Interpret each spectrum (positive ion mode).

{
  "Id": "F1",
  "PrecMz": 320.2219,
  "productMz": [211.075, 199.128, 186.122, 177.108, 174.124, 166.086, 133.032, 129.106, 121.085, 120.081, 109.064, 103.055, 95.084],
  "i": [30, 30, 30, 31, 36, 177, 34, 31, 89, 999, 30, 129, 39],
  "ion": ["", "", "", "", "", "C9H12NO2+", "", "", "", "C8H10N+", "", "", ""]
}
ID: Ion C19H30NO3+, likely [M+H]+ of C19H29NO3; structure open. Class: Carboxylic acids and derivatives. A better scan would help confirm this. Retention time: 9.5 min.
Candidates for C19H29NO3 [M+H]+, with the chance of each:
- Phe-C10:0, CCCCCCCCCC(=O)NC(Cc1ccccc1)C(=O)O, p=30%
- 2-(3,7-dimethyloctanoylamino)-3-phenylpropanoic acid, CC(C)CCCC(C)CC(=O)NC(Cc1ccccc1)C(=O)O, p=5%
- none of these, p=65%

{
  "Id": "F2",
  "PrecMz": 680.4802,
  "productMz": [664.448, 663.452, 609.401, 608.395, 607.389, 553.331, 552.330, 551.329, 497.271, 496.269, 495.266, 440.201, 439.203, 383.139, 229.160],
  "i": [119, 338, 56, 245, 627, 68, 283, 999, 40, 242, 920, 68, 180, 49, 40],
  "ion": ["C41H63NO4P+ (CH4 lost)", "C42H64O4P+ (NH3 lost)", "", "", "C38H56O4P+ (C4H11N lost)", "", "", "", "", "", "C30H40O4P+", "", "C26H32O4P+", "C22H24O4P+", ""]
}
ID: Best ion formula, uncertain: C42H67NO4P+. Retention time: 9.7 min.

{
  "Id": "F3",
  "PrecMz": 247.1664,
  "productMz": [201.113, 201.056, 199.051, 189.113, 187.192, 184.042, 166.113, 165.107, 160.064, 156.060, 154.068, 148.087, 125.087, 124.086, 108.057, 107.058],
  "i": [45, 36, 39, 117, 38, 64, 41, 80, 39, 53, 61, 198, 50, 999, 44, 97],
  "ion": ["C11H13N4+ (CH6N2 lost)", "", "", "C10H13N4+ (C2H6N2 lost)", "", "", "", "", "", "", "", "C8H10N3+ (C4H9N3 lost)", "", "C6H10N3+", "", ""]
}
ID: Best ion formula, uncertain: C12H19N6+. A better scan would help confirm this. Retention time: 9.3 min.

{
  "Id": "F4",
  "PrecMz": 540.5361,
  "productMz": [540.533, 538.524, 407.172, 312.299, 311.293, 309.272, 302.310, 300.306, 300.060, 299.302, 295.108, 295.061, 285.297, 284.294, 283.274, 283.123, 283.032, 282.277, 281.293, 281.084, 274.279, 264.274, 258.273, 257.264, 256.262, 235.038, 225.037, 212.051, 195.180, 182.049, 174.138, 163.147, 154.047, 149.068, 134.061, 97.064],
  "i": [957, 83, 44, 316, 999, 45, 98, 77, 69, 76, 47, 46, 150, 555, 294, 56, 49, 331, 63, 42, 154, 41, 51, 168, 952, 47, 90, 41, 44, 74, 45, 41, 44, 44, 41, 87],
  "ion": ["C34H70NO3+ precursor", "", "", "", "C20H39O2+", "", "", "", "", "", "", "", "", "C18H38NO+", "", "", "", "C18H36NO+", "", "", "", "", "", "", "C16H34NO+", "", "", "", "", "", "", "C12H19+", "", "", "", "C6H9O+"]
}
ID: Best ion formula, uncertain: C34H70NO3+. A better scan would help confirm this. Retention time: 9.7 min.

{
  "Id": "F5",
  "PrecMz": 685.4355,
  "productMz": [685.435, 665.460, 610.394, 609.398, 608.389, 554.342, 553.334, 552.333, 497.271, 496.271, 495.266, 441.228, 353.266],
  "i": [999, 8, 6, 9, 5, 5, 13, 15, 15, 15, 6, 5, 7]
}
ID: Best ion formula, uncertain: C42H63NaO4P+. Another ion of the same compound would help confirm this. Retention time: 9.7 min.

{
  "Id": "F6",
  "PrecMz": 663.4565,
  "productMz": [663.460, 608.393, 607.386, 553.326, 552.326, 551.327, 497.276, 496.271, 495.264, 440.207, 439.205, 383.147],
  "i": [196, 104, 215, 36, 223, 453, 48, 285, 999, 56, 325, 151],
  "ion": ["", "", "C38H56O4P+ (C4H8 lost)", "", "", "C34H48O4P+", "", "C30H41O4P+•", "C30H40O4P+", "", "", ""]
}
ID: [M+H]+ of C42H63O4P, probably Tris(2,4-di-tert-butylphenyl)phosphate, CC(C)(C)c1ccc(OP(=O)(Oc2ccc(C(C)(C)C)cc2C(C)(C)C)Oc2ccc(C(C)(C)C)cc2C(C)(C)C)c(C(C)(C)C)c1. Retention time: 9.6 min.
Candidates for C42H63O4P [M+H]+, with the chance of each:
- Tris(2,4-di-tert-butylphenyl)phosphate, CC(C)(C)c1ccc(OP(=O)(Oc2ccc(C(C)(C)C)cc2C(C)(C)C)Oc2ccc(C(C)(C)C)cc2C(C)(C)C)c(C(C)(C)C)c1, p=82%
- none of these, p=18%

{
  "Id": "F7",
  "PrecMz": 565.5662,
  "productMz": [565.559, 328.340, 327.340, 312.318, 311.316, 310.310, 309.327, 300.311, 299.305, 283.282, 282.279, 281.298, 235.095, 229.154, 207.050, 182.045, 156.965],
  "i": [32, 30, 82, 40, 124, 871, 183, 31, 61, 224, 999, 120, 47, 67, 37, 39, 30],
  "ion": ["C36H73N2O2+ precursor", "", "", "", "", "C20H40NO+", "", "", "C18H39N2O+", "", "C18H36NO+", "", "", "", "", "", ""]
}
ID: [M+H]+ of C36H72N2O2; probably N-[2-(hexadecanoylamino)ethyl]octadecanamide, CCCCCCCCCCCCCCCCCC(=O)NCCNC(=O)CCCCCCCCCCCCCCC or a near isomer. Class: Fatty Acyls. A better scan would help confirm this. Retention time: 9.3 min.
Candidates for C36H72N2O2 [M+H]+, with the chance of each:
- N-[2-(hexadecanoylamino)ethyl]octadecanamide, CCCCCCCCCCCCCCCCCC(=O)NCCNC(=O)CCCCCCCCCCCCCCC, p=74%
- none of these, p=26%

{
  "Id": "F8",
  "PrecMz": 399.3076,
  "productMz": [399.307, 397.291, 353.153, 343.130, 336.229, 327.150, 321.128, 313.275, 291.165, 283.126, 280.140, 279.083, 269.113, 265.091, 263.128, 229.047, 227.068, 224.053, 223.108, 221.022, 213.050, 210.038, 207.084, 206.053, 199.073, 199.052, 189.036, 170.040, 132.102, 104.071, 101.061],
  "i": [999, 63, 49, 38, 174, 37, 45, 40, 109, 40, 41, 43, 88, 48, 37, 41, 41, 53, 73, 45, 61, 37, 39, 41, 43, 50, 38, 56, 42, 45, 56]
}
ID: Ion formula C21H44NaO5+; adduct and structure open. Another ion of the same compound would help confirm this. Retention time: 9.5 min.

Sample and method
Organism: Staphylococcus aureus
Acquired on: maXis
Medium: BHI broth, anaerobic
Time: day 11
Extract: methanol-water (4:1)
Material: culture supernatant
Strain: JE2
Treatment: monoculture
Title: C.acnes and S.aureus BHI coculture
Tags: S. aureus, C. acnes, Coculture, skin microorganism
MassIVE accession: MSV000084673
